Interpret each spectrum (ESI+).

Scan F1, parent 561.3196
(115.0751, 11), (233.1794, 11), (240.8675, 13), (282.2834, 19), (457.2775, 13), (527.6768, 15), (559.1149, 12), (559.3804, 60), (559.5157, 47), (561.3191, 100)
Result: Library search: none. No formula scored well. tR 515 s.

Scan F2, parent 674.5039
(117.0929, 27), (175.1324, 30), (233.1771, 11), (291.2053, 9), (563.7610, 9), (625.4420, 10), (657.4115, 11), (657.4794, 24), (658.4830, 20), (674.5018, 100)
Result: Ion formula C33H72NO12+; adduct and structure open. A better scan would help confirm this. tR 315 s.

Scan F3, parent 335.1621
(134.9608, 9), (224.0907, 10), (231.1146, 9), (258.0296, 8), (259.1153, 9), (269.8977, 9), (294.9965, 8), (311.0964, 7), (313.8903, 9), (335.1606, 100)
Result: Ion formula probably C20H24NaO3+. This ion alone may not settle the call. tR 311 s.

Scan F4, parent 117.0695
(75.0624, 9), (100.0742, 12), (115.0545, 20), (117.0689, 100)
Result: Ion formula probably C9H9+. tR 217 s.

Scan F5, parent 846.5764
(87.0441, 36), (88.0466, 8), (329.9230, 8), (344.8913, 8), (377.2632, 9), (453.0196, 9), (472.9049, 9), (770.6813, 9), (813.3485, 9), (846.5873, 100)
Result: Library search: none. No formula scored well. Fragments with one fitting formula: 87.0441 C4H7O2+. tR 415 s.

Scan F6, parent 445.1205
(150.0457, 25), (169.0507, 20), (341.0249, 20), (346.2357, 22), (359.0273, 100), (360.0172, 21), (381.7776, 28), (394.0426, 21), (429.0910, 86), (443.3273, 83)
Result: Ion formula probably C20H26KN2O5S+. A better scan would help confirm this. tR 517 s.

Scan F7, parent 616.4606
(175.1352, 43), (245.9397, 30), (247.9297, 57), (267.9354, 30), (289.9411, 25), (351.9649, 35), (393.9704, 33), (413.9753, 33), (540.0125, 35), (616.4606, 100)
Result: Ion formula probably C30H66NO11+. A better scan would help confirm this. Some main peaks are unassigned, so the spectrum may be mixed. tR 297 s.

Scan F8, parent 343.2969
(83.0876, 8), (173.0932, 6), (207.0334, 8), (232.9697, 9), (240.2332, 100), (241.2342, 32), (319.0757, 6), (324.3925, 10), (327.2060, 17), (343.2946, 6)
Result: Ion formula C19H39N2O3+; adduct and structure open. A better scan would help confirm this. (p = 0.98). tR 277 s.
Peaks: 343.2946: precursor; 240.2332: C15H30NO+

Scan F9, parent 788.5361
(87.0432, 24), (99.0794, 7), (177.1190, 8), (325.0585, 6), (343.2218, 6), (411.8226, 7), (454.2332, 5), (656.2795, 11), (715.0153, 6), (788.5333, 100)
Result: Ion formula C38H78NO15+; adduct and structure open. A better scan would help confirm this. tR 402 s.

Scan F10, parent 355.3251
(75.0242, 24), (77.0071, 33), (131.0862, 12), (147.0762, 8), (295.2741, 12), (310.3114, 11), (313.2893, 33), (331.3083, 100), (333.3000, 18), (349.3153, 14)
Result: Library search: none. No formula scored well. Fragments with one fitting formula: 131.0862 C10H11+. tR 450 s.

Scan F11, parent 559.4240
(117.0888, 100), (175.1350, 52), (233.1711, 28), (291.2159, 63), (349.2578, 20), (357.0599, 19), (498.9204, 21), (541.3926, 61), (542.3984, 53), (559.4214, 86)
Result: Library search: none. No formula scored well. Losses from the precursor: NH3 to 542.3984. tR 280 s.

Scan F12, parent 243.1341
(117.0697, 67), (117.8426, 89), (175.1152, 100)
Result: Ion formula probably C14H20NaO2+. A better scan would help confirm this. tR 339 s.

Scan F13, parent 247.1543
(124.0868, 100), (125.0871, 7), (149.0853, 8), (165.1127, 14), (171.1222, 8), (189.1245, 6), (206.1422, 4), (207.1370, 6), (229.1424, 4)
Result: Ion formula probably C12H23O5+. The call may need more than this one scan. Some main peaks are unassigned, so the spectrum may be mixed. tR 487 s.

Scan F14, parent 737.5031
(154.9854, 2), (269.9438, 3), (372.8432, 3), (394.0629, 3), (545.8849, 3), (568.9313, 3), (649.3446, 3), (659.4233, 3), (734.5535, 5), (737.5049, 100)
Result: Ion formula C36H74NaO13+; adduct and structure open. This ion alone may not settle the call. tR 334 s.

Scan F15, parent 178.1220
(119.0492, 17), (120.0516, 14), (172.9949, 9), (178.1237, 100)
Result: Ion formula probably C11H16NO+. tR 422 s.

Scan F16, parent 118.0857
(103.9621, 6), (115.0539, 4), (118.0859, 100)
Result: Ion formula probably C5H12NO2+. A better scan would help confirm this. tR 151 s.

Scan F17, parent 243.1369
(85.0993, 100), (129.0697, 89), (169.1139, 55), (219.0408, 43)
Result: Ion formula probably C14H20NaO2+. A better scan would help confirm this. tR 340 s.

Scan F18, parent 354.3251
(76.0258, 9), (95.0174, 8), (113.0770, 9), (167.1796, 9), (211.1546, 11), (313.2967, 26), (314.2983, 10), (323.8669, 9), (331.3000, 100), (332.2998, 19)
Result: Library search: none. No formula scored well. tR 435 s.

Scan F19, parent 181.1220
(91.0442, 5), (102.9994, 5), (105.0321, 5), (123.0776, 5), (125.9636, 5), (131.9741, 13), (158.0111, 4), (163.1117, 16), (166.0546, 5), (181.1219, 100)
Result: Likely formula C11H16O2 ([M+H]+, ion C11H17O2+). tR 246 s.

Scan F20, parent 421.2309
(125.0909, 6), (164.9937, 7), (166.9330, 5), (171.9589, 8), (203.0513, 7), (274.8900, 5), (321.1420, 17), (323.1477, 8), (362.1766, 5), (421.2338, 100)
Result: Ion formula C18H39NaO7P+; adduct and structure open. A better scan would help confirm this. tR 365 s.

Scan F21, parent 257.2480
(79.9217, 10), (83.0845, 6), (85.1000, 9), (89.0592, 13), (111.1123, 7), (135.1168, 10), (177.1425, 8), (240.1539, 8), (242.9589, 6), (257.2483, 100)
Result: Likely formula C16H32O2 ([M+H]+, ion C16H33O2+). (p = 0.89). tR 454 s.
Ranked candidates for C16H32O2 [M+H]+: Ethyl myristate, CCCCCCCCCCCCCC(=O)OCC 0.34; Dodecyl butyrate, CCCCCCCCCCCCOC(=O)CCC 0.07; Methyl pentadecanoate, CCCCCCCCCCCCCCC(=O)OC 0.06; Palmitic acid, CCCCCCCCCCCCCCCC(=O)O 0.05; none of these 0.48
Peaks: 257.2483: precursor; 135.1168: C10H15+; 85.1000: C6H13+; 83.0845: C6H11+

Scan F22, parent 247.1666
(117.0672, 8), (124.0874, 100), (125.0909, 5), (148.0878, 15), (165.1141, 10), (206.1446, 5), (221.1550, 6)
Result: Ion formula probably C12H19N6+. A better scan would help confirm this. (p = 0.82). tR 488 s.
Peaks: 165.1141: C8H13N4+; 124.0874: C6H10N3+

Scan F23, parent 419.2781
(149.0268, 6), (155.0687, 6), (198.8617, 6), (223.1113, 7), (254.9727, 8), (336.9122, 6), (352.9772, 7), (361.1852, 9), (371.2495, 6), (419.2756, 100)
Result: Ion formula probably C25H39O5+. A better scan would help confirm this. tR 386 s.

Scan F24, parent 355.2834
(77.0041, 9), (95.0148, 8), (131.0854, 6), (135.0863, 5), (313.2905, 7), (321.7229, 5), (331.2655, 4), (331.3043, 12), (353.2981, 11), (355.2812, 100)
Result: Ion formula C21H39O4+; adduct and structure open. A better scan would help confirm this. tR 405 s.

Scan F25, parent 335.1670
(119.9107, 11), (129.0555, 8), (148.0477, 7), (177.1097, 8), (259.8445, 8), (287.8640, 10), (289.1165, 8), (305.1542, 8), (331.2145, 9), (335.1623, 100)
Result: Ion formula probably C17H28NaO3S+. This ion alone may not settle the call. tR 312 s.

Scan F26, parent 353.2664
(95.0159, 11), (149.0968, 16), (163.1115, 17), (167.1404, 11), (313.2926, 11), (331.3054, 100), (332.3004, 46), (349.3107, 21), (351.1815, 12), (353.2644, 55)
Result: Ion formula C19H38NaO4+; adduct and structure open. This ion alone may not settle the call. Some main peaks are unassigned, so the spectrum may be mixed. tR 428 s.

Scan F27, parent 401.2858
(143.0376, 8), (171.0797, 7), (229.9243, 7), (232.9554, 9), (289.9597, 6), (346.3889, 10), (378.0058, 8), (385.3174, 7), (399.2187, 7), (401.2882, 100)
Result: Ion formula probably C20H42NaO6+. This ion alone may not settle the call. tR 339 s.

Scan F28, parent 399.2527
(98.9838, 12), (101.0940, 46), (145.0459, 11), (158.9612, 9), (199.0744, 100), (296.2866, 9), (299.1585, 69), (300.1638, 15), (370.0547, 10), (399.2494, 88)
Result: Ion formula C18H40O7P+; adduct and structure open. A better scan would help confirm this. tR 365 s.

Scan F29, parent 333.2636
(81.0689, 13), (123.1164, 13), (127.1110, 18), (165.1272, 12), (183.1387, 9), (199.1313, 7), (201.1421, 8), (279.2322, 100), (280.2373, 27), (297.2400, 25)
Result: Likely formula C18H36O5 ([M+H]+, ion C18H37O5+). (p = 0.84). tR 284 s.
Ranked candidates for C18H36O5 [M+H]+: 9,10,12-trihydroxyoctadecanoic acid, CCCCCCC(O)CC(O)C(O)CCCCCCCC(=O)O 0.08; Isophloionolic acid, O=C(O)CCCCCCCC(O)C(O)CCCCCCCCO 0.05; 9,10,13-trihydroxystearic acid, CCCCCC(O)CCC(O)C(O)CCCCCCCC(=O)O 0.04; none of these 0.83
Peaks: 297.2400: C18H33O3+; 279.2322: C18H31O2+; 183.1387: C11H19O2+; 165.1272: C11H17O+; 127.1110: C8H15O+; 123.1164: C9H15+; 81.0689: C6H9+

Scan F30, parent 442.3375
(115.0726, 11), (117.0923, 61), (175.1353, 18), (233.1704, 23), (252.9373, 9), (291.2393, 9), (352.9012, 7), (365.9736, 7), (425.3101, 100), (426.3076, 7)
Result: [M+NH4]+ of C21H44O8; a weak lead is PPG (7), CC(O)COC(C)COC(C)COC(C)COC(C)COC(C)COC(C)CO or something close to it. A better scan would help confirm this. (p = 0.62). tR 242 s.
Ranked candidates for C21H44O8 [M+NH4]+: PPG (7), CC(O)COC(C)COC(C)COC(C)COC(C)COC(C)COC(C)CO 0.37; CC(O)COCC(C)OCC(C)OCC(C)OCC(C)OCC(C)OCC(C)O 0.05; none of these 0.58
Peaks: 426.3076: C20H44NO8+; 425.3101: C21H45O8+; 175.1353: C12H17N+•

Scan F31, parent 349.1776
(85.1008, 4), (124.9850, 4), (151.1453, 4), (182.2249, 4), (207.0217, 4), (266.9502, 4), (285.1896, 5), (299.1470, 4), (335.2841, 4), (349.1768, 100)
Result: Ion formula probably C21H26NaO3+. This ion alone may not settle the call. tR 368 s.

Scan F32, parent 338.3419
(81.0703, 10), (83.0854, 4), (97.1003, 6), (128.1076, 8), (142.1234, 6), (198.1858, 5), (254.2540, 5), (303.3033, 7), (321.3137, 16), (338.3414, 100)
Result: A weak lead: FA 22:1 amide, C22H43NO, [M+H]+. (p = 0.64). tR 501 s.
Peaks: 338.3414: precursor; 321.3137: C22H41O+; 303.3033: C22H39+; 198.1858: C12H24NO+; 142.1234: C8H16NO+; 128.1076: C7H14NO+; 97.1003: C7H13+; 83.0854: C6H11+; 81.0703: C6H9+

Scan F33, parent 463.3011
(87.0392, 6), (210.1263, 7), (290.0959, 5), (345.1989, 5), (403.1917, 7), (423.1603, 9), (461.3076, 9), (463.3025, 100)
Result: Ion formula probably C25H44NaO6+. This ion alone may not settle the call. tR 386 s.

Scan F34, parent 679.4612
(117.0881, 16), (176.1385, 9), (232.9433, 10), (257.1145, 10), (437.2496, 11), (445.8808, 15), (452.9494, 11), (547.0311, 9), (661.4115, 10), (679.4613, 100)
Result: Ion formula probably C33H68NaO12+. This ion alone may not settle the call. tR 313 s.

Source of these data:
Mass spectrometer: maXis
Study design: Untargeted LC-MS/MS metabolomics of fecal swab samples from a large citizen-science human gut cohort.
Sample: run type: blank
Project: AmericanGut3K dataset
